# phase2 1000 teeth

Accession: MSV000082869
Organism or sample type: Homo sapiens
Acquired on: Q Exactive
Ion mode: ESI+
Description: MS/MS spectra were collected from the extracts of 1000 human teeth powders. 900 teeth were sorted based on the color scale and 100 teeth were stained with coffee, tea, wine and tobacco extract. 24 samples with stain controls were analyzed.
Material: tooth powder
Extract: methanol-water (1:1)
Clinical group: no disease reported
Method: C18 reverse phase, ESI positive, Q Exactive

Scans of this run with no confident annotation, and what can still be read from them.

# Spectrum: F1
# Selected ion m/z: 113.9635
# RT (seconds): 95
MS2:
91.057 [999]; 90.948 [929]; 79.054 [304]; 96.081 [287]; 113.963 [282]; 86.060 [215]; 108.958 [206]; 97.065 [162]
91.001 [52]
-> No confident match or formula.

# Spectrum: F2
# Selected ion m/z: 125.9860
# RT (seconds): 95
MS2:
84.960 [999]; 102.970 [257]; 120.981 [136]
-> Probably not a sample metabolite as such: calcium adduct ion, CaC3H4NO2+.

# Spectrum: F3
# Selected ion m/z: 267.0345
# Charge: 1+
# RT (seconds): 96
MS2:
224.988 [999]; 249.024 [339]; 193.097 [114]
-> Ranked ion formulas (unconfirmed): C12H12ClN2OS+ (73% of fragment height); C8H11O10+ (54% of fragment height). If right, neutral C12H11ClN2OS, [M+H]+. If C12H12ClN2OS+: main product ions: 249.024 C12H10ClN2S+, 224.988 C9H6ClN2OS+. Precursor loses H2O to 249.024, C3H6 to 224.988.

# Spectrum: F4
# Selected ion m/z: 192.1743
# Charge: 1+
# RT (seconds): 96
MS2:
192.174 [999] [C13H22N+ (precursor)]; 91.054 [761] [C7H7+]; 100.112 [368] [C6H14N+]; 86.096 [64] [C5H12N+]
-> Tentatively Benzyl-triethylammonium, CC[N+](CC)(CC)Cc1ccccc1 or a related isomer (C13H22N, [M]+). Class: Benzene and substituted derivatives.
Chance of each structure for C13H22N [M]+: Benzyl-triethylammonium, CC[N+](CC)(CC)Cc1ccccc1, p=0.47; not listed, p=0.53

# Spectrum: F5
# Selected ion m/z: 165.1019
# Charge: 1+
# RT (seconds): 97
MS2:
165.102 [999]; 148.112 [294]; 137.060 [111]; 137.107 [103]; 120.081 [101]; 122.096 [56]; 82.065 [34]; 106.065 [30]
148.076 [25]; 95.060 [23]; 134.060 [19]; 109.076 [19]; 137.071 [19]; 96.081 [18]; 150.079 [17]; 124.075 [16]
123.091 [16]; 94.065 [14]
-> Composition C9H13N2O+; not identified further.

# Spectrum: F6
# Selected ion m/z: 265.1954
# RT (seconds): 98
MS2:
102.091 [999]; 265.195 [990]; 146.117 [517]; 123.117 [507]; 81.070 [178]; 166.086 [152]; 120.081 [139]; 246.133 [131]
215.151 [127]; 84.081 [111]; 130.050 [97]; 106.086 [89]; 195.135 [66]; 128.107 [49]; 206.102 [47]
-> Low-mass fragments fit 146.117 C7H16NO2+, 106.086 C4H12NO2+, 102.091 C5H12NO+, 81.070 C6H9+.

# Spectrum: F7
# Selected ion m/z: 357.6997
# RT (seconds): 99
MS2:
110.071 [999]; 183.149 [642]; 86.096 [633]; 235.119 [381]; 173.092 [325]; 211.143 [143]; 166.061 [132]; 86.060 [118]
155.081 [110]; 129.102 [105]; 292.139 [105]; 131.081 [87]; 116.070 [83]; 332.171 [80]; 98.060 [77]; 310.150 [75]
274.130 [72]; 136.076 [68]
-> Low-mass fragments fit 155.081 C7H11N2O2+, 136.076 C8H10NO+, 131.081 C5H11N2O2+, 129.102 C6H13N2O+, 116.070 C5H10NO2+, 110.071 C5H8N3+, 98.060 C5H8NO+, 86.096 C5H12N+, 86.060 C4H8NO+. Possible markers: 110.071 (histidine immonium), 86.096 (leucine or isoleucine immonium).

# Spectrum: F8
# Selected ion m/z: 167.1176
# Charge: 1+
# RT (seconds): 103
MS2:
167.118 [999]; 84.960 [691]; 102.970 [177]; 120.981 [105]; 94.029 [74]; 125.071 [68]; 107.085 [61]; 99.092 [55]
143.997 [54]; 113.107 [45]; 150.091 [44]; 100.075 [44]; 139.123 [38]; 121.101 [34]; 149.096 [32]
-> Tentative composition C9H15N2O+. A better scan would help confirm this.

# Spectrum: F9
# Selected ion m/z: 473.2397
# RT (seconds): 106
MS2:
473.239 [999] [C21H37N4O6S+ (precursor)]; 358.178 [579] [C16H28N3O4S+]; 136.075 [535] [C8H10NO+]; 233.128 [443] [C13H17N2O2+]; 116.070 [394] [C5H10NO2+]; 294.180 [363] [C15H24N3O3+]; 181.097 [327] [C9H13N2O2+]; 245.095 [322]
261.123 [281] [C14H17N2O3+]; 86.096 [268] [C5H12N+]; 126.055 [193] [C6H8NO2+]; 279.133 [180] [C14H19N2O4+]; 98.060 [178] [C5H8NO+]; 376.186 [162] [C19H26N3O5+]; 86.060 [142] [C4H8NO+]; 195.112 [134] [C10H15N2O2+]
155.081 [111] [C7H11N2O2+]; 220.144 [102] [C12H18N3O+]
-> Ion C21H37N4O6S+, likely [M+H]+ of C21H36N4O6S; structure open. A better scan would help confirm this.
Chance of each structure for C21H36N4O6S [M+H]+: CC(C)CC(NC(=O)C1CCCN1C(=O)C(N)CCS(C)=O)C(=O)N1CCCC1C(=O)O (in silico), p=0.12; CCC(C)C(NC(=O)C1CCCN1C(=O)C(N)CCS(C)=O)C(=O)N1CCCC1C(=O)O (in silico), p=0.04; not listed, p=0.84

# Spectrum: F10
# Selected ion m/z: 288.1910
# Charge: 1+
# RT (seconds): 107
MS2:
165.031 [999]; 189.123 [927] [C8H17N2O3+]; 86.096 [811] [C5H12N+]; 132.102 [660] [C6H14NO2+]; 157.097 [580] [C7H13N2O2+]; 143.118 [442] [C7H15N2O+]; 133.086 [310] [C6H13O3+]; 89.060 [235] [C4H9O2+]
151.096 [190] [C6H15O4+]; 129.102 [185] [C6H13N2O+]; 271.093 [124]; 270.144 [103]; 171.112 [79] [C8H15N2O2+]; 243.170 [75] [C12H23N2O3+]; 288.191 [68] [C13H26N3O4+ (precursor)]
-> Tentative composition C13H26N3O4+. A better scan would help confirm this.
Chance of each structure for C13H25N3O4 [M+H]+: Gly-Val-Ile, CCC(C)C(NC(=O)C(NC(=O)CN)C(C)C)C(=O)O, p=0.12; CCC(C)C(NC(=O)C(CC(C)C)NC(N)=O)C(=O)O, p=0.05; Gly-Ile-Val, CCC(C)C(NC(=O)CN)C(=O)NC(C(=O)O)C(C)C, p=0.03; Val-Gly-Ile, CCC(C)C(NC(=O)CNC(=O)C(N)C(C)C)C(=O)O, p=0.03; not listed, p=0.77

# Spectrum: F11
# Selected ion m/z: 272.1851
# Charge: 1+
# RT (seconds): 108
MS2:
272.184 [999] [C14H26NO4+ (precursor)]; 123.117 [492] [C9H15+]; 102.091 [350] [C5H12NO+]; 160.097 [335] [C7H14NO3+]; 169.097 [295]; 86.096 [231] [C5H12N+]; 81.070 [174] [C6H9+]; 84.081 [172] [C5H10N+]
120.080 [136] [C8H10N+]; 116.107 [136] [C6H14NO+]; 127.086 [122]; 146.117 [111] [C7H16NO2+]; 140.143 [103] [C9H18N+]; 166.034 [98]; 197.091 [83]; 185.164 [80]
254.186 [77]; 103.039 [74] [C4H7O3+]
-> Tentative composition C14H26NO4+.
Chance of each structure for C14H25NO4 [M+H]+: CC1(C)CC(OC(=O)CCCC(=O)O)CC(C)(C)N1, p=0.35; COC(=O)CCC(=O)OC1CC(C)(C)NC(C)(C)C1, p=0.11; not listed, p=0.54

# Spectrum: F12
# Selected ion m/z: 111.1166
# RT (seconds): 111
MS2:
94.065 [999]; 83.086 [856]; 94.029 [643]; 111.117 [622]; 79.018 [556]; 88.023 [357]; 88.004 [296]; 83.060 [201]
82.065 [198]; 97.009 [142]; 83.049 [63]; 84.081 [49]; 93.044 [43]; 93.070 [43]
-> Composition C8H15+; not identified further. A better scan would help confirm this.

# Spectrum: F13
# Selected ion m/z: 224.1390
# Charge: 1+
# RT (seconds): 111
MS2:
163.123 [999] [C10H15N2+]; 101.060 [433] [C5H9O2+]; 224.140 [335] [C11H18N3O2+ (precursor)]; 180.149 [272] [C10H18N3+]; 111.091 [258] [C6H11N2+]; 155.081 [75] [C7H11N2O2+]
-> Composition C11H18N3O2+; not identified further. A better scan would help confirm this.

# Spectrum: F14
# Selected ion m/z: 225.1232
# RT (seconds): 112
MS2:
225.123 [999] [C11H17N2O3+ (precursor)]; 86.096 [485] [C5H12N+]; 96.044 [316] [C5H6NO+]; 84.044 [290] [C4H6NO+]; 140.143 [270]; 197.128 [229] [C10H17N2O2+]; 98.060 [145] [C5H8NO+]; 153.102 [142] [C8H13N2O+]
179.118 [116] [C10H15N2O+]; 182.154 [107]; 208.169 [105]; 164.126 [92]; 207.113 [64] [C11H15N2O2+]; 195.149 [54]; 141.065 [43] [C6H9N2O2+]; 129.065 [36] [C5H9N2O2+]
102.063 [35]; 84.081 [32] [C5H10N+]
-> Tentative composition C11H17N2O3+.

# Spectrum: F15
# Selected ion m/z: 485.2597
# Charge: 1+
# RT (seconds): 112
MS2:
243.133 [999] [C11H19N2O4+]; 197.128 [749] [C10H17N2O2+]; 132.102 [533] [C6H14NO2+]; 86.096 [391] [C5H12N+]; 84.044 [209] [C4H6NO+]; 225.123 [91] [C11H17N2O3+]; 141.065 [55] [C6H9N2O2+]; 129.065 [53] [C5H9N2O2+]
-> Tentative composition C22H37N4O8+. Class: Carboxylic acids and derivatives.

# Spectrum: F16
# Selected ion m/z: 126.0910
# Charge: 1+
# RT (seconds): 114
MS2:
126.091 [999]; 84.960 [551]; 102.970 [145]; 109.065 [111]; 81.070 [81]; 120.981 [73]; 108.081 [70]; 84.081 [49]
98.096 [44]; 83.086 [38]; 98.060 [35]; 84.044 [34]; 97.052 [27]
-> Composition C7H12NO+; not identified further.

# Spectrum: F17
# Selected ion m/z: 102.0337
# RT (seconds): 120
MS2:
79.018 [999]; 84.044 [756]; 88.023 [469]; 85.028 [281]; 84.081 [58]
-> Unknown.

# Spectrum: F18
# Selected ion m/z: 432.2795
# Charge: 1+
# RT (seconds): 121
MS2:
89.060 [999] [C4H9O2+ (*CCOCCO)]; 133.086 [759] [C6H13O3+ (*CCOCCOCCO)]; 177.112 [234] [C8H17O4+ (*CCOCCOCCOCCO)]; 415.253 [217] [C18H39O10+]; 87.044 [52] [C4H7O2+]
-> Likely Nonaethylene glycol, OCCOCCOCCOCCOCCOCCOCCOCCOCCO (C18H38O10, [M+NH4]+).
Chance of each structure for C18H38O10 [M+NH4]+: Nonaethylene glycol, OCCOCCOCCOCCOCCOCCOCCOCCOCCO, p=0.88; not listed, p=0.12

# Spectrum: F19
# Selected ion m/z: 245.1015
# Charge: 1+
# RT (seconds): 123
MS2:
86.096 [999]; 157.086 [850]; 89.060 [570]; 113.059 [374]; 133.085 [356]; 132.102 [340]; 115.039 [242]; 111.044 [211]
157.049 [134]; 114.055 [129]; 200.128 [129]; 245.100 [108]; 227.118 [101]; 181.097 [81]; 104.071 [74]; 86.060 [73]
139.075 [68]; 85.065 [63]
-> Precursor loses C5H8O4 to 113.059. Low-mass fragments fit 157.086 C8H13O3+, 133.085 C6H13O3+, 115.039 C5H7O3+, 114.055 C5H8NO2+, 113.059 C6H9O2+, 111.044 C6H7O2+, 104.071 C4H10NO2+, 89.060 C4H9O2+, 86.096 C5H12N+, 86.060 C4H8NO+, 85.065 C5H9O+. Possible markers: 133.085 (polyethylene glycol unit), 89.060 (polyethylene glycol unit), 86.096 (leucine or isoleucine immonium).

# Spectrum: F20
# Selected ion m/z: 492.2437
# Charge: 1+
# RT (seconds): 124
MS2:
136.075 [999] [C8H10NO+]; 86.096 [207] [C5H12N+]; 223.107 [183] [C11H15N2O3+]; 181.097 [96] [C9H13N2O2+]; 225.123 [92] [C11H17N2O3+]; 197.128 [79] [C10H17N2O2+]; 205.096 [77] [C11H13N2O2+]; 86.060 [76] [C4H8NO+]
120.080 [60] [C8H10N+]; 127.086 [55] [C6H11N2O+]; 87.044 [54] [C4H7O2+]; 312.154 [53] [C14H22N3O5+]; 177.102 [52] [C10H13N2O+]; 155.081 [50] [C7H11N2O2+]
-> Ion C23H34N5O7+, likely [M+H]+ of C23H33N5O7; structure open. A better scan would help confirm this.
Chance of each structure for C23H33N5O7 [M+H]+: CC(C)CC(NC(=O)C1CCC(=O)N1)C(=O)NC(CO)C(=O)NC(Cc1ccc(O)cc1)C(N)=O (in silico), p=0.11; not listed, p=0.89

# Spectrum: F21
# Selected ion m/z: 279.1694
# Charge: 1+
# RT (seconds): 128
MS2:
86.096 [999] [C5H12N+]; 120.080 [747] [C8H10N+]; 279.170 [157] [C15H23N2O3+ (precursor)]; 166.086 [139] [C9H12NO2+]
-> Tentatively H-Leu-Phe-OH, CC(C)CC(N)C(=O)NC(Cc1ccccc1)C(=O)O or a related isomer (C15H22N2O3, [M+H]+). Class: Carboxylic acids and derivatives.
Chance of each structure for C15H22N2O3 [M+H]+: H-Leu-Phe-OH, CC(C)CC(N)C(=O)NC(Cc1ccccc1)C(=O)O, p=0.53; H-Ile-Phe, CCC(C)C(N)C(=O)NC(Cc1ccccc1)C(=O)O, p=0.06; not listed, p=0.41

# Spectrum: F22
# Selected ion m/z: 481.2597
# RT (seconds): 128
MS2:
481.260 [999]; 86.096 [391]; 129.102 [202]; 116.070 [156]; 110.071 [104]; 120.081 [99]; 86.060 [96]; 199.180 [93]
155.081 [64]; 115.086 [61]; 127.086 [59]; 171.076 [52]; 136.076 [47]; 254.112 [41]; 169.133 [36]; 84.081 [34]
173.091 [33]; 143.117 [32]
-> Ranked ion formulas (unconfirmed): C18H37N6O9+ (100% of fragment height). Low-mass fragments fit 173.091 C7H13N2O3+, 171.076 C7H11N2O3+, 169.133 C9H17N2O+, 155.081 C7H11N2O2+, 143.117 C7H15N2O+, 136.076 C8H10NO+, 129.102 C6H13N2O+, 127.086 C6H11N2O+, 120.081 C8H10N+, 116.070 C5H10NO2+, 115.086 C5H11N2O+, 110.071 C5H8N3+, 86.096 C5H12N+, 86.060 C4H8NO+, 84.081 C5H10N+. Possible markers: 120.081 (phenylalanine immonium), 110.071 (histidine immonium), 86.096 (leucine or isoleucine immonium).

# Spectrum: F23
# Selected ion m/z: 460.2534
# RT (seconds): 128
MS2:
246.133 [999] [C11H20NO5+]; 123.116 [238] [C9H15+]; 86.096 [220] [C5H12N+]; 189.075 [180] [C8H13O5+]; 99.044 [176] [C5H7O2+]; 120.080 [120] [C8H10N+]; 84.081 [91] [C5H10N+]; 81.070 [74] [C6H9+]
86.060 [74] [C4H8NO+]; 216.123 [68] [C10H18NO4+]; 101.023 [58] [C4H5O3+]; 127.086 [57]; 102.091 [54] [C5H12NO+]; 291.143 [51] [C13H23O7+]; 110.071 [51]; 115.039 [48] [C5H7O3+]
145.049 [46] [C6H9O4+]; 272.149 [46] [C13H22NO5+]
-> Ion C22H38NO9+, likely [M+H]+ of C22H37NO9; structure open.
Chance of each structure for C22H37NO9 [M+H]+: COC(=O)CCC(=O)OC1CC(C)(C)N(CCOC(=O)CCC(=O)OCCO)C(C)(C)C1 (in silico), p=0.20; not listed, p=0.80

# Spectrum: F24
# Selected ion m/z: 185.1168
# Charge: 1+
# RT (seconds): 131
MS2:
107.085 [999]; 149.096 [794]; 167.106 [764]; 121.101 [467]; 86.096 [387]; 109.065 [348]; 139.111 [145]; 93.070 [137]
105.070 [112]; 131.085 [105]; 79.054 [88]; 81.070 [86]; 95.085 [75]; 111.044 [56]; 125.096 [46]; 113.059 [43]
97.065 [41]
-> Precursor loses H2O to 167.106, 2 H2O to 149.096, CH2O2 to 139.111, CH2O2 + H2O to 121.101. Low-mass fragments fit 139.111 C9H15O+, 121.101 C9H13+, 111.044 C6H7O2+, 109.065 C7H9O+, 107.085 C8H11+, 95.085 C7H11+, 93.070 C7H9+, 81.070 C6H9+, 79.054 C6H7+.

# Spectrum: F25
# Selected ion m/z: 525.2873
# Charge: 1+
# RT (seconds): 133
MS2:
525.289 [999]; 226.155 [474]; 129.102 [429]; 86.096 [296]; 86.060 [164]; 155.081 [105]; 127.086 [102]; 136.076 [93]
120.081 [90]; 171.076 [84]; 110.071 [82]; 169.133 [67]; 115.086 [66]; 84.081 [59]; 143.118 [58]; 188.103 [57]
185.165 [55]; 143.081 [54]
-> Ranked ion formulas (unconfirmed): C29H41N4O3S+ (100% of fragment height). Low-mass fragments fit 171.076 C7H11N2O3+, 169.133 C9H17N2O+, 155.081 C7H11N2O2+, 143.118 C7H15N2O+, 143.081 C6H11N2O2+, 136.076 C8H10NO+, 129.102 C6H13N2O+, 127.086 C6H11N2O+, 120.081 C8H10N+, 115.086 C5H11N2O+, 110.071 C5H8N3+, 86.096 C5H12N+, 86.060 C4H8NO+, 84.081 C5H10N+. Possible markers: 136.076 (tyrosine immonium), 120.081 (phenylalanine immonium), 110.071 (histidine immonium).
